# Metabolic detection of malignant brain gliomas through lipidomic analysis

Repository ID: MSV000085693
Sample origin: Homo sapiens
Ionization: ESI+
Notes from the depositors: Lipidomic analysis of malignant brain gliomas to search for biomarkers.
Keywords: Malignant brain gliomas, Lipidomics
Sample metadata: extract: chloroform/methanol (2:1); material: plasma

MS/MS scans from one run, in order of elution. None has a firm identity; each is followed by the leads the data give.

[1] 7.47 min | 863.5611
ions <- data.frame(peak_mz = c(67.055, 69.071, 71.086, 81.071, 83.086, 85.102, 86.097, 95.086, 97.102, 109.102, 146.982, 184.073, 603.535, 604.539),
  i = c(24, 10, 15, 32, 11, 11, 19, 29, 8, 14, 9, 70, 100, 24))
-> Fragments with one fitting formula: 109.102 C8H13+, 97.102 C7H13+, 95.086 C7H11+, 86.097 C5H12N+, 85.102 C6H13+, 83.086 C6H11+, 81.071 C6H9+, 71.086 C5H11+, 69.071 C5H9+, 67.055 C5H7+. No confident formula. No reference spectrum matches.

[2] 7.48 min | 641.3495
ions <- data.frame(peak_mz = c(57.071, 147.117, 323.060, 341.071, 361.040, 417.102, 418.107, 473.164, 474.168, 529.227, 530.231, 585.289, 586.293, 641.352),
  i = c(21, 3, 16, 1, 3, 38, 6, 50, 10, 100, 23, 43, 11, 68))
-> Losses from the precursor: C4H8 to 585.289. Fragments with one fitting formula: 57.071 C4H9+. No confident formula. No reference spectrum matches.

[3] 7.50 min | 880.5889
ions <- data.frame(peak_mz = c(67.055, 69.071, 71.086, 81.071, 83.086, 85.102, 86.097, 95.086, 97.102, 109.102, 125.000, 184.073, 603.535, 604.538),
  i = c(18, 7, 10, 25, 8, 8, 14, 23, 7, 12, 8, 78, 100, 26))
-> Ion formula C45H87NO13P+; adduct and structure open. Class: Glycerophospholipids. This scan alone may not settle the call.
Peak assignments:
- m/z 67.055 C5H7+
- m/z 69.071 C5H9+
- m/z 71.086 C5H11+
- m/z 81.071 C6H9+
- m/z 83.086 C6H11+
- m/z 85.102 C6H13+
- m/z 95.086 C7H11+
- m/z 97.102 C7H13+
- m/z 109.102 C8H13+
- m/z 125.000 C2H6O4P+
- m/z 603.535 C39H71O4+

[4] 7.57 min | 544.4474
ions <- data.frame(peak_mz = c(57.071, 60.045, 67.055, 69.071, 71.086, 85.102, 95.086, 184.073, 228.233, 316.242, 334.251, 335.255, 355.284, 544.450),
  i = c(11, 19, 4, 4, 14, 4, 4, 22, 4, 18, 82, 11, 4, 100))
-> Ranked ion formulas (unconfirmed): C31H63NO4P+, score 0.71; C33H58N3O3+, score 0.17. Top candidate: [M+H]+ of C31H62NO4P. Assuming C31H63NO4P+: assigned ions: 334.251 C17H37NO3P+, 228.233 C14H30NO+, 95.086 C7H11+, 85.102 C6H13+, 71.086 C5H11+, 69.071 C5H9+, 67.055 C5H7+, 60.045 C2H6NO+, 57.071 C4H9+. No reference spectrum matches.

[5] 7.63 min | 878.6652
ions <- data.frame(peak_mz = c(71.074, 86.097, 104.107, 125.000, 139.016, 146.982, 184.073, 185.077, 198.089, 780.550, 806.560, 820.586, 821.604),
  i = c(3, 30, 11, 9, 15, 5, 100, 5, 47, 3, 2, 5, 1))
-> Ion C51H93NO8P+, likely [M+H]+ of C51H92NO8P; structure open.
Peak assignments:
- m/z 86.097 C5H12N+
- m/z 104.107 C5H14NO+
- m/z 125.000 C2H6O4P+
- m/z 139.016 C3H8O4P+
- m/z 198.089 C6H17NO4P+
- m/z 820.586 C47H83NO8P+ loss of C4H10

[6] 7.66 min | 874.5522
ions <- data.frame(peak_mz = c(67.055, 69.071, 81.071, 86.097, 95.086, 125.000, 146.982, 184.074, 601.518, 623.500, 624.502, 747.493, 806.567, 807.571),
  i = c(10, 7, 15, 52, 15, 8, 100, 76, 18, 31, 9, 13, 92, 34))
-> Fragments with one fitting formula: 95.086 C7H11+, 86.097 C5H12N+, 81.071 C6H9+, 69.071 C5H9+, 67.055 C5H7+. No confident formula. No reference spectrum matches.

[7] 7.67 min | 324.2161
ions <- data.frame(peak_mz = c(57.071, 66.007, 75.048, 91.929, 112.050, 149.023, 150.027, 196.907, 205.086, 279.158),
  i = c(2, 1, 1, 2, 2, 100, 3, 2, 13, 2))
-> Tentatively 2-O-(3-methylbutyl) 1-O-pentyl benzene-1,2-dicarboxylate, CCCCCOC(=O)c1ccccc1C(=O)OCCC(C)C or a related isomer (C18H26O4, [M+NH4]+). Class: Benzene and substituted derivatives.
Peak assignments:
- m/z 149.023 C8H5O3+

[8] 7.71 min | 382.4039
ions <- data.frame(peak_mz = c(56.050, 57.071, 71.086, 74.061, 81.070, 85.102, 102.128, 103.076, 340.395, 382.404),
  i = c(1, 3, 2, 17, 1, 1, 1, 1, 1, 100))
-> Tentatively N-docosyl-N-methylacetamide, CCCCCCCCCCCCCCCCCCCCCCN(C)C(C)=O or a related isomer (C25H51NO, [M+H]+). Class: Carboxylic acids and derivatives.
Possible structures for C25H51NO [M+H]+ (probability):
- 69% N-docosyl-N-methylacetamide, CCCCCCCCCCCCCCCCCCCCCCN(C)C(C)=O
- 31% something else
Peak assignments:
- m/z 56.050 C3H6N+
- m/z 57.071 C4H9+
- m/z 71.086 C5H11+
- m/z 74.061 C3H8NO+
- m/z 81.070 C6H9+
- m/z 85.102 C6H13+
- m/z 102.128 C6H16N+
- m/z 340.395 C23H50N+ loss of C2H2O
- m/z 382.404 C25H52NO+ (precursor)

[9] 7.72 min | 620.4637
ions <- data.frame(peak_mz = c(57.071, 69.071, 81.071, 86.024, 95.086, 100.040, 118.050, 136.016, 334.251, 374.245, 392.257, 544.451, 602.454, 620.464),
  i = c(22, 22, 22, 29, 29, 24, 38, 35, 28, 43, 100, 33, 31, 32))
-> Losses from the precursor: H2O to 602.454. Ranked ion formulas (unconfirmed): C33H67NO7P+, score 0.82; C35H62N3O6+, score 0.15. Top candidate: [M+H]+ of C33H66NO7P. Assuming C33H67NO7P+: main product ions: 602.454 C33H65NO6P+, 544.451 C31H63NO4P+, 392.257 C19H39NO5P+, 374.245 C19H37NO4P+, 334.251 C17H37NO3P+, 136.016 C3H7NO3P+, 118.050 C4H8NO3+, 100.040 C4H6NO2+, 95.086 C7H11+, 86.024 C3H4NO2+, 81.071 C6H9+, 69.071 C5H9+, 57.071 C4H9+. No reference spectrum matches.

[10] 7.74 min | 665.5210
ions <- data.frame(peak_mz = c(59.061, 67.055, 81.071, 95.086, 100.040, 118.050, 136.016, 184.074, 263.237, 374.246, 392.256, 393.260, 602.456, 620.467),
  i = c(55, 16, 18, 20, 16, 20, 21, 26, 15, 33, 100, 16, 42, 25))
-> Losses from the precursor: C2H7N to 620.467. Fragments with one fitting formula: 118.050 C4H8NO3+, 100.040 C4H6NO2+, 95.086 C7H11+, 81.071 C6H9+, 67.055 C5H7+, 59.061 C2H7N2+. Ranked ion formulas (unconfirmed): C35H74N2O7P+, score 0.17. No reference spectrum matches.

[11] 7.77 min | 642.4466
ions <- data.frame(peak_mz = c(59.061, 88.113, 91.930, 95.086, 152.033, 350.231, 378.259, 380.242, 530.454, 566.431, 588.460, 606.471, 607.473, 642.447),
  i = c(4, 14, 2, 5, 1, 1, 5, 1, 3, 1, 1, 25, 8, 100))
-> Losses from the precursor: HCl to 606.471. Fragments with one fitting formula: 95.086 C7H11+, 88.113 C5H14N+, 59.061 C2H7N2+. No confident formula. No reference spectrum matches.

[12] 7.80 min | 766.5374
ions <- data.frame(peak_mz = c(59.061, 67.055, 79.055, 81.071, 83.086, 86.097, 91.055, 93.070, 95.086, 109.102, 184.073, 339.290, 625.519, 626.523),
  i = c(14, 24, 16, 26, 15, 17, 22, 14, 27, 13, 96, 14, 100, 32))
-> Ion formula C43H77NO8P+; adduct and structure open. Class: Glycerophospholipids.
Peak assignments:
- m/z 67.055 C5H7+
- m/z 79.055 C6H7+
- m/z 81.071 C6H9+
- m/z 83.086 C6H11+
- m/z 86.097 C5H12N+
- m/z 91.055 C7H7+
- m/z 93.070 C7H9+
- m/z 95.086 C7H11+
- m/z 109.102 C8H13+
- m/z 339.290 C21H39O3+

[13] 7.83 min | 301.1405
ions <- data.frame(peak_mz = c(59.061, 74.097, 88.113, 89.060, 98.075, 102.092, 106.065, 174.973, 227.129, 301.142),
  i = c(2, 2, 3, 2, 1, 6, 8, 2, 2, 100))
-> Fragments with one fitting formula: 106.065 C7H8N+, 89.060 C4H9O2+, 88.113 C5H14N+, 74.097 C4H12N+, 59.061 C2H7N2+. Commonly read as 89.060 (polyethylene glycol unit), though other structures fit. Ranked ion formulas (unconfirmed): C14H17N6O2+, score 0.16; C13H21N2O6+, score 0.09. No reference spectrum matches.

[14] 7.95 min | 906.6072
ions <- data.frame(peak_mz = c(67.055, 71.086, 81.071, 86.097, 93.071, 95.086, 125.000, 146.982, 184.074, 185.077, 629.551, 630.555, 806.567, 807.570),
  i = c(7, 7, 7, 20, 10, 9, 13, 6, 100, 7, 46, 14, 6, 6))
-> Tentative composition C47H89NO13P+.
Peak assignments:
- m/z 67.055 C5H7+
- m/z 71.086 C5H11+
- m/z 81.071 C6H9+
- m/z 93.071 C7H9+
- m/z 95.086 C7H11+
- m/z 125.000 C2H6O4P+
- m/z 629.551 C41H73O4+

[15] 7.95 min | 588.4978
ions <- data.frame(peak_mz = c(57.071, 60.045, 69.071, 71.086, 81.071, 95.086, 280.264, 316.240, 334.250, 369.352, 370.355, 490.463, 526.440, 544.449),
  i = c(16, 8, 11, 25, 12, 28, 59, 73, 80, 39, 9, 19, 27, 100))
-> Tentative composition C37H66NO4+.
Peak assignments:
- m/z 57.071 C4H9+
- m/z 69.071 C5H9+
- m/z 71.086 C5H11+
- m/z 81.071 C6H9+
- m/z 95.086 C7H11+
- m/z 280.264 C18H34NO+
- m/z 316.240 C21H32O2+•
- m/z 334.250 C21H34O3+•
- m/z 369.352 C27H45+
- m/z 490.463 C32H60NO2+ loss of C5H6O2
- m/z 526.440 C35H58O3+•
- m/z 544.449 C35H60O4+•
